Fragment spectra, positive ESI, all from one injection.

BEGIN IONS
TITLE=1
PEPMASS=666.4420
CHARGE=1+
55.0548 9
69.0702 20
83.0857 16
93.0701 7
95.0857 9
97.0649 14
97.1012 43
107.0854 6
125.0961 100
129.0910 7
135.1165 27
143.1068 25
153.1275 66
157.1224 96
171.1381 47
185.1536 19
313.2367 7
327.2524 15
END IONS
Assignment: By mass alone: 135.1165 C10H15+, 107.0854 C8H11+, 97.1012 C7H13+, 95.0857 C7H11+, 93.0701 C7H9+, 83.0857 C6H11+, 69.0702 C5H9+, 55.0548 C4H7+. Tentative formulas, best first: C33H64NO12+ 0.38. Eluted at 5.0 min.

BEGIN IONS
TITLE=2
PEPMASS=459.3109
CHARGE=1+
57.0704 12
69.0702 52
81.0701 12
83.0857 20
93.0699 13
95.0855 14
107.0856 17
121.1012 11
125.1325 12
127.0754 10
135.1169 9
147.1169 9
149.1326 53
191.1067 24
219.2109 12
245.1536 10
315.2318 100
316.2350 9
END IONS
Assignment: [M+H]+ of C28H42O5; a weak lead is Chaxine B, CC(C)C(C)C=CC(C)C1CCC2C(=CC(=O)OC3(C)CCC(O)CC3=O)C(=O)CCC21C or something close to it. Likely class: Prenol lipids. Eluted at 5.3 min.
Peak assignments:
- m/z 315.2318 C21H31O2+ (C7H12O3 lost)
- m/z 245.1536 C16H21O2+
- m/z 219.2109 C16H27+
- m/z 191.1067 C12H15O2+
- m/z 149.1326 C11H17+
- m/z 147.1169 C11H15+
- m/z 135.1169 C10H15+
- m/z 127.0754 C7H11O2+
- m/z 125.1325 C9H17+
- m/z 121.1012 C9H13+
- m/z 107.0856 C8H11+
- m/z 95.0855 C7H11+
- m/z 93.0699 C7H9+
- m/z 83.0857 C6H11+
- m/z 81.0701 C6H9+
- m/z 69.0702 C5H9+
- m/z 57.0704 C4H9+
Candidates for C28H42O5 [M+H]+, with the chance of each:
- Chaxine B, CC(C)C(C)C=CC(C)C1CCC2C(=CC(=O)OC3(C)CCC(O)CC3=O)C(=O)CCC21C 0.41
- CC(C)C(C)C=CC(C)C1CCC2C(=CC(=O)OC3CCC(C)(O)C(=O)C3)C(=O)CCC21C 0.16
- other 0.43

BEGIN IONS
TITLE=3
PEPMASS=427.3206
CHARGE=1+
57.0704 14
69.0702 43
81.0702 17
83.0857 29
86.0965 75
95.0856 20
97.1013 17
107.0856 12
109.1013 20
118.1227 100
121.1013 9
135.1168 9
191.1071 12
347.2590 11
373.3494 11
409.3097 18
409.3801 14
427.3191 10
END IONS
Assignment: Neutral losses: H2O to 409.3097. By mass alone: 135.1168 C10H15+, 121.1013 C9H13+, 118.1227 C6H16NO+, 109.1013 C8H13+, 107.0856 C8H11+, 97.1013 C7H13+, 95.0856 C7H11+, 86.0965 C5H12N+, 83.0857 C6H11+, 81.0702 C6H9+, 69.0702 C5H9+, 57.0704 C4H9+. Eluted at 5.1 min.

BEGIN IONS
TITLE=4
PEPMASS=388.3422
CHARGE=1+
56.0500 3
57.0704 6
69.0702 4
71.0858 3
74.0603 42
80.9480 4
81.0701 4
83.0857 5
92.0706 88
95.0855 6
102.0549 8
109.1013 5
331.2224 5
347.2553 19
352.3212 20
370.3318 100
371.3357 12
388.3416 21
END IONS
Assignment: A weak lead: FA 19:0;O amide of serinol, C22H45NO4, [M+H]+. Eluted at 5.1 min.
Peak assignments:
- m/z 388.3416 precursor
- m/z 370.3318 C22H44NO3+ (H2O lost)
- m/z 352.3212 C22H42NO2+ (2 H2O lost)
- m/z 109.1013 C8H13+
- m/z 102.0549 C4H8NO2+
- m/z 95.0855 C7H11+
- m/z 92.0706 C3H10NO2+
- m/z 83.0857 C6H11+
- m/z 81.0701 C6H9+
- m/z 74.0603 C3H8NO+
- m/z 69.0702 C5H9+
- m/z 57.0704 C4H9+

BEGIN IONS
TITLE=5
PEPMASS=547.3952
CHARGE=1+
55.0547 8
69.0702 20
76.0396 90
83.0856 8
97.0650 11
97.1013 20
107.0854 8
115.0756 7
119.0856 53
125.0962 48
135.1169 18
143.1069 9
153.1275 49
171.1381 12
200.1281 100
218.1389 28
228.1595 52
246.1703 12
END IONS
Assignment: Best ion formula, uncertain: C28H55N2O8+. Eluted at 5.1 min.
Peak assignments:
- m/z 246.1703 C12H24NO4+
- m/z 228.1595 C12H22NO3+
- m/z 218.1389 C10H20NO4+
- m/z 200.1281 C10H18NO3+
- m/z 171.1381 C10H19O2+
- m/z 153.1275 C10H17O+
- m/z 143.1069 C8H15O2+
- m/z 135.1169 C10H15+
- m/z 125.0962 C8H13O+
- m/z 119.0856 C9H11+
- m/z 115.0756 C6H11O2+
- m/z 107.0854 C8H11+
- m/z 97.1013 C7H13+
- m/z 97.0650 C6H9O+
- m/z 83.0856 C6H11+
- m/z 76.0396 C2H6NO2+
- m/z 69.0702 C5H9+
- m/z 55.0547 C4H7+

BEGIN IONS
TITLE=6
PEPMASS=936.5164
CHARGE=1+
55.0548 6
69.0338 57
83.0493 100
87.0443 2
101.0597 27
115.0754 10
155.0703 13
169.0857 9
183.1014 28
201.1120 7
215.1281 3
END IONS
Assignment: By mass alone: 69.0338 C4H5O+, 55.0548 C4H7+. Eluted at 5.3 min.

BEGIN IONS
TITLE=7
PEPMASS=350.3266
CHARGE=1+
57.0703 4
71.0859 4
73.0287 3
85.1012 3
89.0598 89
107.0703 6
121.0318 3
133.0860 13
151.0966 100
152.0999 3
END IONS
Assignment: [M+NH4]+ of C19H40O4; a weak lead is 2-[2-(2-tridecoxyethoxy)ethoxy]ethanol, CCCCCCCCCCCCCOCCOCCOCCO or something close to it. Eluted at 5.1 min.
Peak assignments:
- m/z 151.0966 C6H15O4+ (C13H29N lost)
- m/z 107.0703 C4H11O3+
Candidates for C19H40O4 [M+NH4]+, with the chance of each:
- 2-[2-(2-tridecoxyethoxy)ethoxy]ethanol, CCCCCCCCCCCCCOCCOCCOCCO 0.50
- 2-[2-(2-tridecan-2-yloxyethoxy)ethoxy]ethanol, CCCCCCCCCCCC(C)OCCOCCOCCO 0.09
- other 0.41

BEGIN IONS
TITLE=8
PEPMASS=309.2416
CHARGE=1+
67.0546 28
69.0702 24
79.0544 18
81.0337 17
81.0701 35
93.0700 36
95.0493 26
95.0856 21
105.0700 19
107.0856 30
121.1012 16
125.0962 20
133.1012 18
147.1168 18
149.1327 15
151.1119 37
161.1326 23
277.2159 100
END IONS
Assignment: Probably FA 18:3;O methyl ester, C19H32O3, as [M+H]+. Eluted at 5.2 min.
Peak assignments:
- m/z 277.2159 C18H29O2+ (CH4O lost)
- m/z 161.1326 C12H17+ (C7H16O3 lost)
- m/z 151.1119 C10H15O+ (C9H18O2 lost)
- m/z 149.1327 C11H17+ (C8H16O3 lost)
- m/z 147.1168 C11H15+ (C8H18O3 lost)
- m/z 133.1012 C10H13+ (C9H20O3 lost)
- m/z 125.0962 C8H13O+ (C11H20O2 lost)
- m/z 121.1012 C9H13+ (C10H20O3 lost)
- m/z 107.0856 C8H11+
- m/z 105.0700 C8H9+
- m/z 95.0856 C7H11+
- m/z 95.0493 C6H7O+
- m/z 93.0700 C7H9+
- m/z 81.0701 C6H9+
- m/z 81.0337 C5H5O+
- m/z 79.0544 C6H7+
- m/z 69.0702 C5H9+
- m/z 67.0546 C5H7+

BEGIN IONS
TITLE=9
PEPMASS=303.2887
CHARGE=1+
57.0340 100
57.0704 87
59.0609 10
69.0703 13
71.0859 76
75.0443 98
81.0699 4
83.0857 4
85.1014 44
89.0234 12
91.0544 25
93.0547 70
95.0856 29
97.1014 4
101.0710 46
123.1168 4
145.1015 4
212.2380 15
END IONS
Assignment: A weak lead: MG O-15:0, C18H38O3, [M+H]+. Eluted at 5.3 min.
Peak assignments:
- m/z 123.1168 C9H15+ (C9H24O3 lost)
- m/z 97.1014 C7H13+
- m/z 95.0856 C7H11+
- m/z 93.0547 C3H9O3+
- m/z 85.1014 C6H13+
- m/z 83.0857 C6H11+
- m/z 81.0699 C6H9+
- m/z 75.0443 C3H7O2+
- m/z 71.0859 C5H11+
- m/z 69.0703 C5H9+
- m/z 57.0704 C4H9+
- m/z 57.0340 C3H5O+

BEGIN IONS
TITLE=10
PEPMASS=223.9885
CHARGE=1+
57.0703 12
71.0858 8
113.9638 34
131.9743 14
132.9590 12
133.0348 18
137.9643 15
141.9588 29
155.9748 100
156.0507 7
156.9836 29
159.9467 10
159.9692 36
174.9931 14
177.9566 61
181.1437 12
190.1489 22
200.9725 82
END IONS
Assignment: Reads as inorganic or metal-containing ion. Eluted at 5.3 min.

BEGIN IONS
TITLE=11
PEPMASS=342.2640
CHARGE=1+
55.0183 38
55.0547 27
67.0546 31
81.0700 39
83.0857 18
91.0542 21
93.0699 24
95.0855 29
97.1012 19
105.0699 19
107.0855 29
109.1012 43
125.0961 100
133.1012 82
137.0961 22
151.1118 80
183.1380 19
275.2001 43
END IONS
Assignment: A weak lead: FA 18:3;O2 methyl ester, C19H32O4, [M+NH4]+. Eluted at 5.0 min.
Peak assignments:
- m/z 275.2001 C18H27O2+ (CH9NO2 lost)
- m/z 183.1380 C11H19O2+ (C8H17NO2 lost)
- m/z 151.1118 C10H15O+ (C9H21NO3 lost)
- m/z 137.0961 C9H13O+
- m/z 133.1012 C10H13+
- m/z 125.0961 C8H13O+
- m/z 109.1012 C8H13+
- m/z 107.0855 C8H11+
- m/z 105.0699 C8H9+
- m/z 97.1012 C7H13+
- m/z 95.0855 C7H11+
- m/z 93.0699 C7H9+
- m/z 91.0542 C7H7+
- m/z 83.0857 C6H11+
- m/z 81.0700 C6H9+
- m/z 67.0546 C5H7+
- m/z 55.0547 C4H7+
- m/z 55.0183 C3H3O+

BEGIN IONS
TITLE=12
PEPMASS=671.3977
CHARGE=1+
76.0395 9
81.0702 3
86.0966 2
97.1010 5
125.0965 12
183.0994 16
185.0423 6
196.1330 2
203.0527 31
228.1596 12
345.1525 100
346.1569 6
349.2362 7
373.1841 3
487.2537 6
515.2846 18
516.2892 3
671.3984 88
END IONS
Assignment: By mass alone: 125.0965 C8H13O+, 97.1010 C7H13+, 76.0395 C2H6NO2+. Eluted at 5.0 min.

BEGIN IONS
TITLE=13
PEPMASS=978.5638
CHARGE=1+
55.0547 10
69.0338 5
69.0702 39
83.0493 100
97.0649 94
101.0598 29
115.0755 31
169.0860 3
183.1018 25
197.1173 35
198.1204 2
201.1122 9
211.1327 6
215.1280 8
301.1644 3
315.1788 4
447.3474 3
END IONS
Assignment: By mass alone: 69.0702 C5H9+, 55.0547 C4H7+. Eluted at 5.3 min.

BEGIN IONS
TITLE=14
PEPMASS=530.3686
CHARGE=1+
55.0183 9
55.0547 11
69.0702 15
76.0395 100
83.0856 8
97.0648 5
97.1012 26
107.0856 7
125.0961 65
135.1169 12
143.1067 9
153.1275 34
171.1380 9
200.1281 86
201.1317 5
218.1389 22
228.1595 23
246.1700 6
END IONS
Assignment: Best ion formula, uncertain: C28H52NO8+. Eluted at 5.0 min.
Peak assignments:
- m/z 246.1700 C12H24NO4+
- m/z 228.1595 C12H22NO3+
- m/z 218.1389 C10H20NO4+
- m/z 200.1281 C10H18NO3+
- m/z 171.1380 C10H19O2+
- m/z 153.1275 C10H17O+
- m/z 143.1067 C8H15O2+
- m/z 135.1169 C10H15+
- m/z 125.0961 C8H13O+
- m/z 107.0856 C8H11+
- m/z 97.1012 C7H13+
- m/z 97.0648 C6H9O+
- m/z 83.0856 C6H11+
- m/z 76.0395 C2H6NO2+
- m/z 69.0702 C5H9+
- m/z 55.0547 C4H7+
- m/z 55.0183 C3H3O+

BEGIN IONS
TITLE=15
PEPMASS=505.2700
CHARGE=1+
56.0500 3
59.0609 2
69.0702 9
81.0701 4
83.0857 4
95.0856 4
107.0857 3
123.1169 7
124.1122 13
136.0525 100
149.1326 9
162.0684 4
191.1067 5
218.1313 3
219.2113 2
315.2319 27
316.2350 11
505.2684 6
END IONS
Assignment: By mass alone: 149.1326 C11H17+, 124.1122 C8H14N+, 123.1169 C9H15+, 69.0702 C5H9+. Tentative formulas, best first: C30H37N2O5+ 0.18. Eluted at 5.3 min.

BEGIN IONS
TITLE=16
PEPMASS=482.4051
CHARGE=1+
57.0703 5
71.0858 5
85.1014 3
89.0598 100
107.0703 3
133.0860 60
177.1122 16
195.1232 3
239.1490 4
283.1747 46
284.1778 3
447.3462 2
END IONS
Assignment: Ion C25H56NO7+, likely [M+NH4]+ of C25H52O7; structure open. Eluted at 5.1 min.
Peak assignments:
- m/z 283.1747 C12H27O7+ (C13H29N lost)
- m/z 239.1490 C10H23O6+
- m/z 71.0858 C5H11+
- m/z 57.0703 C4H9+
Candidates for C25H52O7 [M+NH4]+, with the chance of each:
- CCCCCCCCCCCCCOCCOCCOCCOCCOCCOCCO 0.27
- CCCCCCCCCCCC(C)OCCOCCOCCOCCOCCOCCO (in silico) 0.08
- other 0.65

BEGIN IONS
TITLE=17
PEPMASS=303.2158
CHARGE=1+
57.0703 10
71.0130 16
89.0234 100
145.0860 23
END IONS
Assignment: Tentatively dibutyl 2-butoxybutanedioate, CCCCOC(=O)CC(OCCCC)C(=O)OCCCC (C16H30O5, [M+H]+). Eluted at 5.0 min.
Peak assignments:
- m/z 145.0860 C7H13O3+ (C9H18O2 lost)
- m/z 89.0234 C3H5O3+
- m/z 71.0130 C3H3O2+
- m/z 57.0703 C4H9+
Candidates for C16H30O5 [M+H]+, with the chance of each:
- dibutyl 2-butoxybutanedioate, CCCCOC(=O)CC(OCCCC)C(=O)OCCCC 0.60
- bis(2-methylpropyl) 2-(2-methylpropoxy)butanedioate, CC(C)COC(=O)CC(OCC(C)C)C(=O)OCC(C)C 0.09
- other 0.31

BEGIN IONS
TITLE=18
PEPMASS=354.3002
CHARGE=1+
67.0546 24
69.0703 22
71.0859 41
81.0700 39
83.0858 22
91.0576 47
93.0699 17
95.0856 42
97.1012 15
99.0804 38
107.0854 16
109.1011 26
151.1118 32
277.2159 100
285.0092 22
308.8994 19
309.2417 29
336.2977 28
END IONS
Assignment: Ion C21H40NO3+, likely [M+NH4]+ of C21H36O3; structure open. Eluted at 5.2 min.
Peak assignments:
- m/z 309.2417 C19H33O3+ (C2H7N lost)
- m/z 277.2159 C18H29O2+ (C3H11NO lost)
- m/z 151.1118 C10H15O+
- m/z 109.1011 C8H13+
- m/z 107.0854 C8H11+
- m/z 99.0804 C6H11O+
- m/z 97.1012 C7H13+
- m/z 95.0856 C7H11+
- m/z 93.0699 C7H9+
- m/z 83.0858 C6H11+
- m/z 81.0700 C6H9+
- m/z 71.0859 C5H11+
- m/z 69.0703 C5H9+
- m/z 67.0546 C5H7+

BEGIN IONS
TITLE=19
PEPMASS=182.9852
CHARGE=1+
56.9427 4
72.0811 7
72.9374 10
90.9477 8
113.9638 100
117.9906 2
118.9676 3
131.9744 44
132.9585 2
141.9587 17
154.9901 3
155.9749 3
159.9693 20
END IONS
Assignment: Reads as inorganic or metal-containing ion. Eluted at 5.3 min.

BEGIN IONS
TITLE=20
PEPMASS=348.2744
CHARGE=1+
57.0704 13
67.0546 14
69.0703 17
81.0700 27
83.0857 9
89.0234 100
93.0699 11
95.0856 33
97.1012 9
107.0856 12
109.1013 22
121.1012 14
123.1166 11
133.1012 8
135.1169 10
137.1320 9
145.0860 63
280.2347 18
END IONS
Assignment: Best ion formula, uncertain: C18H38NO5+. Eluted at 5.0 min.
Peak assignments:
- m/z 145.0860 C7H13O3+
- m/z 137.1320 C10H17+
- m/z 135.1169 C10H15+
- m/z 133.1012 C10H13+
- m/z 123.1166 C9H15+
- m/z 121.1012 C9H13+
- m/z 109.1013 C8H13+
- m/z 107.0856 C8H11+
- m/z 97.1012 C7H13+
- m/z 95.0856 C7H11+
- m/z 93.0699 C7H9+
- m/z 89.0234 C3H5O3+
- m/z 83.0857 C6H11+
- m/z 81.0700 C6H9+
- m/z 69.0703 C5H9+
- m/z 67.0546 C5H7+
- m/z 57.0704 C4H9+

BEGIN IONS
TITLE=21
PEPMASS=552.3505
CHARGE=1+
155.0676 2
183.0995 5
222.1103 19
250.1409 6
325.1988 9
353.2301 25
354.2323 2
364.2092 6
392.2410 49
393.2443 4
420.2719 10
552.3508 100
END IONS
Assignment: Best ion formula, uncertain: C28H51NNaO8+. Eluted at 5.0 min.
Peak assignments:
- m/z 552.3508 precursor
- m/z 420.2719 C22H39NNaO5+ (C6H12O3 lost)
- m/z 392.2410 C20H35NNaO5+ (C8H16O3 lost)
- m/z 364.2092 C18H31NNaO5+ (C10H20O3 lost)
- m/z 353.2301 C18H34NaO5+ (C10H17NO3 lost)
- m/z 325.1988 C16H30NaO5+
- m/z 250.1409 C12H21NNaO3+
- m/z 222.1103 C10H17NNaO3+
- m/z 183.0995 C8H16NaO3+

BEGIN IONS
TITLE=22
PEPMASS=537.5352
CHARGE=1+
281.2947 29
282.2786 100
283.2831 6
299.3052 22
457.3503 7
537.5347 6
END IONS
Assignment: [M+H]+ of C34H68N2O2; a weak lead is N-[2-(hexadecanoylamino)ethyl]hexadecanamide, CCCCCCCCCCCCCCCC(=O)NCCNC(=O)CCCCCCCCCCCCCCC or something close to it. Likely class: Fatty Acyls. Eluted at 5.3 min.
Peak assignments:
- m/z 537.5347 precursor
- m/z 299.3052 C18H39N2O+
- m/z 282.2786 C18H36NO+
- m/z 281.2947 C18H37N2+
Candidates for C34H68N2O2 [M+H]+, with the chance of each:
- N-[2-(hexadecanoylamino)ethyl]hexadecanamide, CCCCCCCCCCCCCCCC(=O)NCCNC(=O)CCCCCCCCCCCCCCC 0.68
- other 0.32

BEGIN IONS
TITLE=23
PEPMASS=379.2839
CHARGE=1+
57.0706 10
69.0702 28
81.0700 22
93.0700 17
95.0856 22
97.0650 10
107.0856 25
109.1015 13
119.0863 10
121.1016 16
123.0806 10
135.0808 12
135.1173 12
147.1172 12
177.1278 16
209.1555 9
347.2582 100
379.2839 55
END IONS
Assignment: Ion C23H39O4+, likely [M+H]+ of C23H38O4; structure open. Eluted at 5.1 min.
Peak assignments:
- m/z 379.2839 precursor
- m/z 347.2582 C22H35O3+ (CH4O lost)
- m/z 177.1278 C12H17O+
- m/z 147.1172 C11H15+
- m/z 135.1173 C10H15+
- m/z 135.0808 C9H11O+
- m/z 123.0806 C8H11O+
- m/z 121.1016 C9H13+
- m/z 119.0863 C9H11+
- m/z 109.1015 C8H13+
- m/z 107.0856 C8H11+
- m/z 97.0650 C6H9O+
- m/z 95.0856 C7H11+
- m/z 93.0700 C7H9+
- m/z 81.0700 C6H9+
- m/z 69.0702 C5H9+
- m/z 57.0706 C4H9+

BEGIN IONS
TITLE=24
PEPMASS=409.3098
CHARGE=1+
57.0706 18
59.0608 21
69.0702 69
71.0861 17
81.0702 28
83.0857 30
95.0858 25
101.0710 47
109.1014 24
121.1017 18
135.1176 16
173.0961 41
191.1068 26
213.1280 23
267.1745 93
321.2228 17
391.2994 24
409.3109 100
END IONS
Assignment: Best ion formula, uncertain: C28H41O2+. Eluted at 5.2 min.
Peak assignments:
- m/z 409.3109 precursor
- m/z 391.2994 C28H39O+ (H2O lost)
- m/z 321.2228 C23H29O+ (C5H12O lost)
- m/z 267.1745 C19H23O+ (C9H18O lost)
- m/z 213.1280 C15H17O+ (C13H24O lost)
- m/z 191.1068 C12H15O2+
- m/z 173.0961 C12H13O+
- m/z 135.1176 C10H15+
- m/z 121.1017 C9H13+
- m/z 109.1014 C8H13+
- m/z 95.0858 C7H11+
- m/z 83.0857 C6H11+
- m/z 81.0702 C6H9+
- m/z 71.0861 C5H11+
- m/z 69.0702 C5H9+
- m/z 57.0706 C4H9+

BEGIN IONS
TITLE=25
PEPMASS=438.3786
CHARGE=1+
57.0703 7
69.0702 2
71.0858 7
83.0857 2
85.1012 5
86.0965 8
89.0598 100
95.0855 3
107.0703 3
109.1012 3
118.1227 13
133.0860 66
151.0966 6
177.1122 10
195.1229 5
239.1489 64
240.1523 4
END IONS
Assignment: Ion C23H52NO6+, likely [M+NH4]+ of C23H48O6; structure open. Eluted at 5.1 min.
Peak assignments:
- m/z 239.1489 C10H23O6+ (C13H29N lost)
- m/z 195.1229 C8H19O5+
- m/z 151.0966 C6H15O4+
- m/z 85.1012 C6H13+
- m/z 71.0858 C5H11+
- m/z 57.0703 C4H9+
Candidates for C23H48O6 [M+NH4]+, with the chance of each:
- 2-[2-[2-[2-(2-tridecoxyethoxy)ethoxy]ethoxy]ethoxy]ethanol, CCCCCCCCCCCCCOCCOCCOCCOCCOCCO 0.13
- CCCCCCCCCCCC(C)OCCOCCOCCOCCOCCO (in silico) 0.08
- CCCCCCCC(CCCCC)OCCOCCOCCOCCOCCO 0.03
- other 0.76

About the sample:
Source given for the study: environmental samples
Instrument: Q Exactive
Preparation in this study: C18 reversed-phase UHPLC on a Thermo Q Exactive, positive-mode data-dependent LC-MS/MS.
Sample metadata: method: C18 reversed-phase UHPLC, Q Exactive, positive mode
Data set: EMP 500 Metabolomics
